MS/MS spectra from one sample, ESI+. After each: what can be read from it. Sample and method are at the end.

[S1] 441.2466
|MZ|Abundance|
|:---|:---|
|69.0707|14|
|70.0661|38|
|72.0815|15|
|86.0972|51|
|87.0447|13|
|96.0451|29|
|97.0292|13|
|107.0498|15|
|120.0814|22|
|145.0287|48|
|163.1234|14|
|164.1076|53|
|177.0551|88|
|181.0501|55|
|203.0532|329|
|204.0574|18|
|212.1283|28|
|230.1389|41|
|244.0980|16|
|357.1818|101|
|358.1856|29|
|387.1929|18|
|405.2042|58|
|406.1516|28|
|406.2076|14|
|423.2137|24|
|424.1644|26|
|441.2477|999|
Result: Fragments with one fitting formula: 164.1076 C10H14NO+, 120.0814 C8H10N+, 96.0451 C5H6NO+, 86.0972 C5H12N+. Retention 7.8 min.

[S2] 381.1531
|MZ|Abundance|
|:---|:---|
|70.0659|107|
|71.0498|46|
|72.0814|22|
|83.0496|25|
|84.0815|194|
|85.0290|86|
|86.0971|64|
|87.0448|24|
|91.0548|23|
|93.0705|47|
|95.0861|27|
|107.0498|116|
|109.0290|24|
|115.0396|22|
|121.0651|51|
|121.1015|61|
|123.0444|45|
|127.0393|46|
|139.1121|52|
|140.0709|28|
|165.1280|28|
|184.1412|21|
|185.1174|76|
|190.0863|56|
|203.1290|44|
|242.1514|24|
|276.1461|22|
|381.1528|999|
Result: Fragments with one fitting formula: 165.1280 C11H17O+, 140.0709 C7H10NO2+, 139.1121 C9H15O+, 127.0393 C6H7O3+, 123.0444 C7H7O2+, 121.1015 C9H13+, 121.0651 C8H9O+, 115.0396 C5H7O3+, 109.0290 C6H5O2+, 107.0498 C7H7O+, 95.0861 C7H11+, 93.0705 C7H9+, 91.0548 C7H7+, 87.0448 C4H7O2+, 86.0971 C5H12N+, 85.0290 C4H5O2+, 84.0815 C5H10N+, 83.0496 C5H7O+, 72.0814 C4H10N+, 71.0498 C4H7O+, 70.0659 C4H8N+. Retention 7.7 min.

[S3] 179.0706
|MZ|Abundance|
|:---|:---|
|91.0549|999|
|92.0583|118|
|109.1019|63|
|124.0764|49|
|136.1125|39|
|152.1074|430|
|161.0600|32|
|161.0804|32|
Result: C10H11O3+; most likely C10H10O3 as [M+H]+. No structure assigned. Retention 7.8 min.
Fragment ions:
  91.0549 C7H7+ (loss of C3H4O3)

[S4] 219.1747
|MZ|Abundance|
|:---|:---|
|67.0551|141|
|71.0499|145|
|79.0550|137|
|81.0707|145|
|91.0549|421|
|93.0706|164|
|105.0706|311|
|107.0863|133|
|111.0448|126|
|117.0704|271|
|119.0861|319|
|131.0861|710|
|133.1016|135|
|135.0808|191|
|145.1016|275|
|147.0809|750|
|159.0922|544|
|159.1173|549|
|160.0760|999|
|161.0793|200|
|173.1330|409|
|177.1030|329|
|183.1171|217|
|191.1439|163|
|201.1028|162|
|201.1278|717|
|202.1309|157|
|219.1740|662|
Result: Neutral losses: C2H4 to 191.1439, C2H6O to 173.1330. Fragments with one fitting formula: 173.1330 C13H17+, 159.1173 C12H15+, 147.0809 C10H11O+, 145.1016 C11H13+, 135.0808 C9H11O+, 133.1016 C10H13+, 131.0861 C10H11+, 119.0861 C9H11+, 117.0704 C9H9+, 107.0863 C8H11+, 105.0706 C8H9+, 93.0706 C7H9+, 91.0549 C7H7+, 81.0707 C6H9+, 79.0550 C6H7+, 71.0499 C4H7O+, 67.0551 C5H7+. Retention 7.7 min.

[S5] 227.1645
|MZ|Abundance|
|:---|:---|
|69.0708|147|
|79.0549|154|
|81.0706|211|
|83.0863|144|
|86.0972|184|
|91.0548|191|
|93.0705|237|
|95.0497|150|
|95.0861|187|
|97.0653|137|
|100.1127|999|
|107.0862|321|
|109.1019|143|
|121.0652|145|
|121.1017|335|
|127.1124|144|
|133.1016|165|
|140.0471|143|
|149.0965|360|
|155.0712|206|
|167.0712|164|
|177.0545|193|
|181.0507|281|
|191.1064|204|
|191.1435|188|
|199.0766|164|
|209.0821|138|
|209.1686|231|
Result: Neutral losses: 2 H2O to 191.1435. Fragments with one fitting formula: 155.0712 C8H11O3+, 127.1124 C8H15O+, 121.1017 C9H13+, 109.1019 C8H13+, 107.0862 C8H11+, 97.0653 C6H9O+, 95.0861 C7H11+, 95.0497 C6H7O+, 93.0705 C7H9+, 83.0863 C6H11+, 81.0706 C6H9+, 79.0549 C6H7+, 69.0708 C5H9+. Retention 7.7 min.

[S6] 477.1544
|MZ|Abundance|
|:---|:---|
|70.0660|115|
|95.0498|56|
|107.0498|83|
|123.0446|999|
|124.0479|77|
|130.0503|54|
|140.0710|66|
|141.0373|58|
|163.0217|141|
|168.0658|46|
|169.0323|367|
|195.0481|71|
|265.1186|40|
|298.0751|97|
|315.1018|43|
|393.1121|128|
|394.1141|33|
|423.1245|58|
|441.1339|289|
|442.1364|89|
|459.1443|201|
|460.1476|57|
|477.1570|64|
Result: Tentative composition C19H29N2O10S+. Retention 7.7 min.
Fragment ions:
  70.0660 C4H8N+
  95.0498 C6H7O+
  107.0498 C7H7O+
  123.0446 C7H7O2+
  130.0503 C5H8NO3+
  140.0710 C7H10NO2+
  141.0373 C7H9OS+
  163.0217 C9H7OS+
  168.0658 C8H10NO3+
  169.0323 C8H9O2S+
  195.0481 C10H11O2S+
  298.0751 C13H16NO5S+
  315.1018 C13H19N2O5S+
  393.1121 C15H23NO9S+•
  423.1245 C19H23N2O7S+ (loss of 3 H2O)
  441.1339 C19H25N2O8S+ (loss of 2 H2O)
  459.1443 C19H27N2O9S+ (loss of H2O)
  477.1570 C19H29N2O10S+ precursor

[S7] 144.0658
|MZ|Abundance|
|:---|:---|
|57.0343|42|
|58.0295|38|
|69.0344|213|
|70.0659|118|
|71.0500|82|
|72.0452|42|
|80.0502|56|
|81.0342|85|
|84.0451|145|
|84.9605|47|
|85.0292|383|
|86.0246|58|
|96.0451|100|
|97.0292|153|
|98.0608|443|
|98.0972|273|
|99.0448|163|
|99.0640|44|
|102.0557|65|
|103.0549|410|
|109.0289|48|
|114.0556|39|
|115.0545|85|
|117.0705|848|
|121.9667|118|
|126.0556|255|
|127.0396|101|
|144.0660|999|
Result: Ion formula C6H10NO3+; adduct and structure open. Retention 7.8 min.
Fragment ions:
  57.0343 C3H5O+ (loss of C3H5NO2)
  58.0295 C2H4NO+ (loss of C4H6O2)
  69.0344 C4H5O+ (loss of C2H5NO2)
  70.0659 C4H8N+ (loss of C2H2O3)
  71.0500 C4H7O+ (loss of C2H3NO2)
  72.0452 C3H6NO+ (loss of C3H4O2)
  80.0502 C5H6N+ (loss of CH2O2 + H2O)
  81.0342 C5H5O+ (loss of CH5NO2)
  84.0451 C4H6NO+ (loss of C2H4O2)
  85.0292 C4H5O2+ (loss of C2H5NO)
  86.0246 C3H4NO2+ (loss of C3H6O)
  96.0451 C5H6NO+ (loss of CH4O2)
  97.0292 C5H5O2+ (loss of CH5NO)
  98.0608 C5H8NO+ (loss of CH2O2)
  99.0448 C5H7O2+ (loss of CH3NO)
  102.0557 C4H8NO2+ (loss of C2H2O)
  109.0289 C6H5O2+ (loss of H2O + NH3)
  114.0556 C5H8NO2+ (loss of CH2O)
  126.0556 C6H8NO2+ (loss of H2O)
  127.0396 C6H7O3+ (loss of NH3)
  144.0660 C6H10NO3+ precursor

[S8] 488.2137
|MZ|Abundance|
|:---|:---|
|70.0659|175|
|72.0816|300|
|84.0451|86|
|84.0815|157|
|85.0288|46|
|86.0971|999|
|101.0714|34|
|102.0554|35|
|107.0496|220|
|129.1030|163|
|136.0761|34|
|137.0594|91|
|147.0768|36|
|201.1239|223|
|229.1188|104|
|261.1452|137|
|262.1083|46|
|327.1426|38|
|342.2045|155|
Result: Tentative composition C22H34NO11+. This spectrum alone may not be enough to confirm it. Retention 7.7 min.
Fragment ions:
  85.0288 C4H5O2+
  107.0496 C7H7O+
  262.1083 C14H16NO4+
  342.2045 C18H30O6+•

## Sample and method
Organism or sample type: Cyrtopodium glutiniferum
Acquired on: Q Exactive Plus
Preparation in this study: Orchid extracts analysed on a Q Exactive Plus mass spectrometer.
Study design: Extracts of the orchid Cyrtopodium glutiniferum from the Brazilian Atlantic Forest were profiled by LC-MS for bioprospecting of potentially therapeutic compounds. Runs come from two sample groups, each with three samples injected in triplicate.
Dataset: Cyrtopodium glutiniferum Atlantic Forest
